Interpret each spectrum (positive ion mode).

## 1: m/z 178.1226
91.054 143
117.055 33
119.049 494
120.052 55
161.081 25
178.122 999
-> Fragments with one fitting formula: 91.054 C7H7+. Eluted at 2.1 min.

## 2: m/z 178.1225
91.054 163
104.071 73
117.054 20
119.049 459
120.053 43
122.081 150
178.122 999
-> Fragments with one fitting formula: 91.054 C7H7+. Eluted at 1.9 min.

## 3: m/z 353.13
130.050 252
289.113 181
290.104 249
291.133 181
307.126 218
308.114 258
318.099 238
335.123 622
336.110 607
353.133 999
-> Fragments with one fitting formula: 130.050 C5H8NO3+. Eluted at 2.0 min.

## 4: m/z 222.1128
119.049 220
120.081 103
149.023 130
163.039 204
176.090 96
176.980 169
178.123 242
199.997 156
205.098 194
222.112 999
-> Fragments with one fitting formula: 120.081 C8H10N+. Eluted at 1.8 min.

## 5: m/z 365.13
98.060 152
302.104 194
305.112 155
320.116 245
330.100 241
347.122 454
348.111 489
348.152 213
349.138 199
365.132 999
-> Unassigned. Eluted at 1.9 min.

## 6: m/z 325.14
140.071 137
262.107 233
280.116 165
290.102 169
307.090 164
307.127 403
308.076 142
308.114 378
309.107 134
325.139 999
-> Unknown. Eluted at 1.9 min.

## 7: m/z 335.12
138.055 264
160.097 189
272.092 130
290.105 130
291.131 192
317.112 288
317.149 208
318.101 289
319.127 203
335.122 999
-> No annotation. Eluted at 2.0 min.

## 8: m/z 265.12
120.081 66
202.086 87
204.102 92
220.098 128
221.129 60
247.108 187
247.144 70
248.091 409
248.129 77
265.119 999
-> Probably not a sample metabolite as such: calcium adduct ion, CaC10H22N2O2Na+. Eluted at 1.9 min.

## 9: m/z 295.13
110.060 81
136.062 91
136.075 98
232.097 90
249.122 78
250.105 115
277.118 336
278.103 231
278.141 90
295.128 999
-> Unknown. Eluted at 2.0 min.

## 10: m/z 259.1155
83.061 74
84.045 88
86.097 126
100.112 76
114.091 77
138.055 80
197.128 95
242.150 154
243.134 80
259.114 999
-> Fragments with one fitting formula: 100.112 C6H14N+, 86.097 C5H12N+, 84.045 C4H6NO+, 83.061 C4H7N2+. Eluted at 1.9 min.

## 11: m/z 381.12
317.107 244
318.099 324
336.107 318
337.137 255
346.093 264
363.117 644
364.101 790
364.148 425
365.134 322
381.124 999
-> Likely metal adduct ion. Eluted at 2.0 min.

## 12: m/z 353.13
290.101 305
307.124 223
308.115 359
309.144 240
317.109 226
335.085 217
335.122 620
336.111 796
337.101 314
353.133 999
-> Unknown. Eluted at 1.9 min.

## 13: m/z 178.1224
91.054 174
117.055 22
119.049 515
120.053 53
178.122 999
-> Fragments with one fitting formula: 91.054 C7H7+. Eluted at 2.0 min.

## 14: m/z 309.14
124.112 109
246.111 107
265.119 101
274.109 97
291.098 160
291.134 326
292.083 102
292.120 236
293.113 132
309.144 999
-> Probably not a sample metabolite as such: calcium adduct ion, CaC12H29O4S+. Eluted at 2.1 min.

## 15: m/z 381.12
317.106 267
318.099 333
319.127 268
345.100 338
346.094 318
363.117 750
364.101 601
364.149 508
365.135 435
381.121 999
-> No confident match or formula. Eluted at 2.1 min.

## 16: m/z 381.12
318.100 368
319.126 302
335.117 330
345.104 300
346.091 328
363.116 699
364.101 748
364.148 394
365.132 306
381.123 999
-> Likely metal adduct ion. Eluted at 1.9 min.

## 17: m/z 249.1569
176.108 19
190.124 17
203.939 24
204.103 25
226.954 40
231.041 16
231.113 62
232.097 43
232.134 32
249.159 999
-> Unknown. Eluted at 2.1 min.

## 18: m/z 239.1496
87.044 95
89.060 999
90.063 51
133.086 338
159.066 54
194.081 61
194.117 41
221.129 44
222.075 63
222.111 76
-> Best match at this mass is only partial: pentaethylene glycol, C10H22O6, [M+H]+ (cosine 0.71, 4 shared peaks). Fragments with one fitting formula: 89.060 C4H9O2+. Eluted at 2.0 min.

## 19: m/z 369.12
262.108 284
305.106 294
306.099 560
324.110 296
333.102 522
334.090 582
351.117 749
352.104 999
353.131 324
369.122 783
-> Likely metal adduct ion. Eluted at 1.9 min.

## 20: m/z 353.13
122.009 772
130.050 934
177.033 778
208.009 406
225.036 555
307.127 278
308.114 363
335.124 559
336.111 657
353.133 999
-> Fragments with one fitting formula: 130.050 C5H8NO3+. Eluted at 2.1 min.

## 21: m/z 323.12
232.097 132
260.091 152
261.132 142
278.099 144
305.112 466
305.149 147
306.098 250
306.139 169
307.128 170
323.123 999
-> Unknown. Eluted at 2.1 min.

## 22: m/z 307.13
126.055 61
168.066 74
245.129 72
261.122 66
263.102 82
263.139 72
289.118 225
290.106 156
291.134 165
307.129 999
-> No confident match or formula. Eluted at 1.9 min.

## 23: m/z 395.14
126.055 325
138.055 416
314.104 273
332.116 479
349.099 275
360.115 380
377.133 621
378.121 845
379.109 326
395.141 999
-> Unassigned. Eluted at 1.9 min.

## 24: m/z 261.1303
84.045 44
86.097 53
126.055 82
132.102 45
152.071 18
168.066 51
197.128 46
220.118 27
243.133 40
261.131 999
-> Fragments with one fitting formula: 86.097 C5H12N+, 84.045 C4H6NO+. Eluted at 2.1 min.

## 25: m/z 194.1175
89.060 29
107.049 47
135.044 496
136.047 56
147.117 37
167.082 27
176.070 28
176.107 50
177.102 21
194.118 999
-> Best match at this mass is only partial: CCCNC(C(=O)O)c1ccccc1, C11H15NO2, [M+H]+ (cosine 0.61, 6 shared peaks). Fragments with one fitting formula: 147.117 C11H15+, 89.060 C4H9O2+. Eluted at 2.1 min.

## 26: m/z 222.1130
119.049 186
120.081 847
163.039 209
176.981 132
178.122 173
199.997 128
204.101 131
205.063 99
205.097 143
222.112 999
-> Fragments with one fitting formula: 120.081 C8H10N+. Eluted at 2.0 min.

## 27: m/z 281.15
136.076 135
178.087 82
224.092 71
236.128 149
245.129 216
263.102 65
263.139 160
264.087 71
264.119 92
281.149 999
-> No annotation. Eluted at 2.1 min.

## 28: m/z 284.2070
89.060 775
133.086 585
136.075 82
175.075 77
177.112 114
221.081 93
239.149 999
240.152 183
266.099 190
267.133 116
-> No annotation. Eluted at 2.1 min.

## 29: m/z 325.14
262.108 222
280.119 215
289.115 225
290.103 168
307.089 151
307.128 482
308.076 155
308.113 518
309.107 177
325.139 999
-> No confident match or formula. Eluted at 2.1 min.

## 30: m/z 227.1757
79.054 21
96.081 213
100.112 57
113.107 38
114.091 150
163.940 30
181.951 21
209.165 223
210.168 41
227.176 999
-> Possibly a dimer of the ion at 114.091. Fragments with one fitting formula: 113.107 C6H13N2+, 100.112 C6H14N+, 96.081 C6H10N+, 79.054 C6H7+. Eluted at 2.1 min.

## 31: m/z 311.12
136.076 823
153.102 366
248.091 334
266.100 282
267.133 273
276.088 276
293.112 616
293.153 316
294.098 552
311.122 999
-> No confident match or formula. Eluted at 2.0 min.

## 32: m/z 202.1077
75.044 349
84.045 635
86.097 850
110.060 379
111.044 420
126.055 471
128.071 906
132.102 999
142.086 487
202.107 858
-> Fragments with one fitting formula: 86.097 C5H12N+, 84.045 C4H6NO+, 75.044 C3H7O2+. Eluted at 1.9 min.

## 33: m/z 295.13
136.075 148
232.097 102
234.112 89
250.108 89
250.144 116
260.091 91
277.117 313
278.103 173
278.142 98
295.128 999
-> Not annotated. Eluted at 2.1 min.

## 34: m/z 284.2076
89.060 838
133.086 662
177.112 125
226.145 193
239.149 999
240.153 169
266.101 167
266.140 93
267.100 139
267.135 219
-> Unknown. Eluted at 2.0 min.

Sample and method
Source given for the study: environmental samples
Mass spectrometer: Q Exactive
Preparation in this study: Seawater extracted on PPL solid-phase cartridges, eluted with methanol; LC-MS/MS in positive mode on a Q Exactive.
Method: positive mode
Material: seawater dissolved organic matter
Extract: PPL solid-phase extraction
Study: Marine DOM Hawaii K-Bay Survey
Tags: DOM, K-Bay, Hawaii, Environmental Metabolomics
